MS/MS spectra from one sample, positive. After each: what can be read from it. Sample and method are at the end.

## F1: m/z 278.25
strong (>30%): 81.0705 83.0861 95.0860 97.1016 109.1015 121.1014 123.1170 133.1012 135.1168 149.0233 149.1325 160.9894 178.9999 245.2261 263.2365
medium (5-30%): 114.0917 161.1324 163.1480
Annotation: Fragments with one fitting formula: 121.1014 C9H13+, 114.0917 C6H12NO+, 109.1015 C8H13+, 97.1016 C7H13+, 95.0860 C7H11+, 83.0861 C6H11+, 81.0705 C6H9+. Formula: undetermined. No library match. Observed at 2041 s.

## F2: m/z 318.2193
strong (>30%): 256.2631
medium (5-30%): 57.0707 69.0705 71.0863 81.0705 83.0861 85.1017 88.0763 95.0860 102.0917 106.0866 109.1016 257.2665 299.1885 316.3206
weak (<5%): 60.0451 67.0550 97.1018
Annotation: Fragments with one fitting formula: 109.1016 C8H13+, 106.0866 C4H12NO2+, 102.0917 C5H12NO+, 95.0860 C7H11+, 88.0763 C4H10NO+, 85.1017 C6H13+, 83.0861 C6H11+, 81.0705 C6H9+, 71.0863 C5H11+, 69.0705 C5H9+, 57.0707 C4H9+. Formula: undetermined. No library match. Observed at 2041 s.

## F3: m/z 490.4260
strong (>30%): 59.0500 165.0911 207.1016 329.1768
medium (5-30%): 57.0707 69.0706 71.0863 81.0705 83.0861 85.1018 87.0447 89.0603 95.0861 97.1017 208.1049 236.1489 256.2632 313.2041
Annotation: Fragments with one fitting formula: 97.1017 C7H13+, 95.0861 C7H11+, 89.0603 C4H9O2+, 87.0447 C4H7O2+, 85.1018 C6H13+, 83.0861 C6H11+, 81.0705 C6H9+, 71.0863 C5H11+, 69.0706 C5H9+, 59.0500 C3H7O+, 57.0707 C4H9+. Formula: undetermined. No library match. Observed at 2042 s.

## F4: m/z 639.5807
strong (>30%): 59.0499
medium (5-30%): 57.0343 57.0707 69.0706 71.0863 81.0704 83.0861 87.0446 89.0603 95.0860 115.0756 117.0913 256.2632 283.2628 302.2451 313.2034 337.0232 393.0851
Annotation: Fragments with one fitting formula: 117.0913 C6H13O2+, 115.0756 C6H11O2+, 95.0860 C7H11+, 89.0603 C4H9O2+, 87.0446 C4H7O2+, 83.0861 C6H11+, 81.0704 C6H9+, 71.0863 C5H11+, 69.0706 C5H9+, 59.0499 C3H7O+, 57.0707 C4H9+, 57.0343 C3H5O+. Formula: undetermined. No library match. Observed at 2042 s.

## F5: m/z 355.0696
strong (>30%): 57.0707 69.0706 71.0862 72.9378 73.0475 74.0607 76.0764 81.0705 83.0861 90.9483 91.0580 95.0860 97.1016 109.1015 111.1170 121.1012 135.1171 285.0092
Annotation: Fragments with one fitting formula: 135.1171 C10H15+, 121.1012 C9H13+, 111.1170 C8H15+, 109.1015 C8H13+, 97.1016 C7H13+, 95.0860 C7H11+, 83.0861 C6H11+, 81.0705 C6H9+, 76.0764 C3H10NO+, 74.0607 C3H8NO+, 71.0862 C5H11+, 69.0706 C5H9+, 57.0707 C4H9+. Formula: undetermined. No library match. Observed at 2043 s.

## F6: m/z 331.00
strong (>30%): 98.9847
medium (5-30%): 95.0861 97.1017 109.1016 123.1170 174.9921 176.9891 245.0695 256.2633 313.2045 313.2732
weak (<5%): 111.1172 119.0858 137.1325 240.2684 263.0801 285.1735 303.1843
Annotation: Fragments with one fitting formula: 123.1170 C9H15+, 109.1016 C8H13+, 97.1017 C7H13+, 95.0861 C7H11+. Formula: undetermined. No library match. Observed at 2043 s.

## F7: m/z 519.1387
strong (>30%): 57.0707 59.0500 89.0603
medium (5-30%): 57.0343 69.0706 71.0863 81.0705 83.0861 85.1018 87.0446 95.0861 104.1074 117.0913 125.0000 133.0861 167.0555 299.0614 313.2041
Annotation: Fragments with one fitting formula: 133.0861 C6H13O3+, 117.0913 C6H13O2+, 104.1074 C5H14NO+, 95.0861 C7H11+, 89.0603 C4H9O2+, 87.0446 C4H7O2+, 85.1018 C6H13+, 83.0861 C6H11+, 81.0705 C6H9+, 71.0863 C5H11+, 69.0706 C5H9+, 59.0500 C3H7O+, 57.0707 C4H9+, 57.0343 C3H5O+. Formula: undetermined. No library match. Observed at 2043 s.

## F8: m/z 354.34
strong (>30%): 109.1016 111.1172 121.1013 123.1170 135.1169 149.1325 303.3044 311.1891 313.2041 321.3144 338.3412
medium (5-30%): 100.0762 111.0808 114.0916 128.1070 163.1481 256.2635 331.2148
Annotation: Fragments with one fitting formula: 149.1325 C11H17+, 135.1169 C10H15+, 123.1170 C9H15+, 121.1013 C9H13+, 114.0916 C6H12NO+, 111.1172 C8H15+, 111.0808 C7H11O+, 109.1016 C8H13+, 100.0762 C5H10NO+. Formula: undetermined. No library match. Observed at 2043 s.

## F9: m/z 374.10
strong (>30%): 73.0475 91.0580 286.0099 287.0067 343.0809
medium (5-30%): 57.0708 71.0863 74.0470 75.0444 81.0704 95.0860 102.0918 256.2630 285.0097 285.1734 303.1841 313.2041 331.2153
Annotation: Fragments with one fitting formula: 102.0918 C5H12NO+, 95.0860 C7H11+, 81.0704 C6H9+, 75.0444 C3H7O2+, 71.0863 C5H11+. Formula: undetermined. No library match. Observed at 2043 s.

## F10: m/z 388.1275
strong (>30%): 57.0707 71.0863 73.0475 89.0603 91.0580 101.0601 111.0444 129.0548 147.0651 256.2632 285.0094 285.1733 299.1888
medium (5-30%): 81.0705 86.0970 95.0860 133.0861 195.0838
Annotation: Fragments with one fitting formula: 133.0861 C6H13O3+, 129.0548 C6H9O3+, 111.0444 C6H7O2+, 101.0601 C5H9O2+, 95.0860 C7H11+, 89.0603 C4H9O2+, 86.0970 C5H12N+, 81.0705 C6H9+, 71.0863 C5H11+, 57.0707 C4H9+. Formula: undetermined. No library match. Observed at 2043 s.

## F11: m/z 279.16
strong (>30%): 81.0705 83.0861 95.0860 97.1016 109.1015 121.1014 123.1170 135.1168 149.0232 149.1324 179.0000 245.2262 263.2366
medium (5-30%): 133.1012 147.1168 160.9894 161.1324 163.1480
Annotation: Fragments with one fitting formula: 135.1168 C10H15+, 133.1012 C10H13+, 123.1170 C9H15+, 121.1014 C9H13+, 109.1015 C8H13+, 97.1016 C7H13+, 95.0860 C7H11+, 83.0861 C6H11+, 81.0705 C6H9+. Formula: undetermined. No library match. Observed at 2044 s.

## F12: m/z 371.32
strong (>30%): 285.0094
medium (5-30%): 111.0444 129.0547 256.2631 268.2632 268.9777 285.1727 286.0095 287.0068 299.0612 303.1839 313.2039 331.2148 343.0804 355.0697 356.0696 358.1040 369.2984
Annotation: Fragments with one fitting formula: 111.0444 C6H7O2+. Formula: undetermined. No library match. Observed at 2044 s.

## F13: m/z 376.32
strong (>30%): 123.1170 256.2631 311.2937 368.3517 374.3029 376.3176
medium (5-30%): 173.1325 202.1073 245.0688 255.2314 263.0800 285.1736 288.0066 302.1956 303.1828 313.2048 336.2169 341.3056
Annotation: Fragments with one fitting formula: 173.1325 C13H17+, 123.1170 C9H15+. Formula: undetermined. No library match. Observed at 2044 s.

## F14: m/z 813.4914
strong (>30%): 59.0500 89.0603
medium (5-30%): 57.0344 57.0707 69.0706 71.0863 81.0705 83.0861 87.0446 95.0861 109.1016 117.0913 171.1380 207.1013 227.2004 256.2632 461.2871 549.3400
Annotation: Fragments with one fitting formula: 117.0913 C6H13O2+, 109.1016 C8H13+, 95.0861 C7H11+, 89.0603 C4H9O2+, 87.0446 C4H7O2+, 83.0861 C6H11+, 81.0705 C6H9+, 71.0863 C5H11+, 69.0706 C5H9+, 59.0500 C3H7O+, 57.0707 C4H9+. Formula: undetermined. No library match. Observed at 2045 s.

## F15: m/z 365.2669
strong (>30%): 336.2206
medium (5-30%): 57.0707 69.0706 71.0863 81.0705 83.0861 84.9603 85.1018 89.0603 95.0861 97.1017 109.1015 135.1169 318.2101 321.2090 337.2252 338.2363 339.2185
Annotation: Fragments with one fitting formula: 135.1169 C10H15+, 109.1015 C8H13+, 97.1017 C7H13+, 95.0861 C7H11+, 89.0603 C4H9O2+, 85.1018 C6H13+, 83.0861 C6H11+, 81.0705 C6H9+, 71.0863 C5H11+, 69.0706 C5H9+, 57.0707 C4H9+. Formula: undetermined. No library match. Observed at 2045 s.

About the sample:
Organism: Theonella swinhoei
Mass spectrometer: Q Exactive
Preparation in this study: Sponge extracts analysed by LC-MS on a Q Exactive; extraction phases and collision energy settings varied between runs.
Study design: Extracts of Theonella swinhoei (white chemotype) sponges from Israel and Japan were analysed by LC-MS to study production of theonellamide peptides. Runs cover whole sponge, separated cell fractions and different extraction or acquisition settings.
Project: Theonella swinhoei (white chemotype)
MassIVE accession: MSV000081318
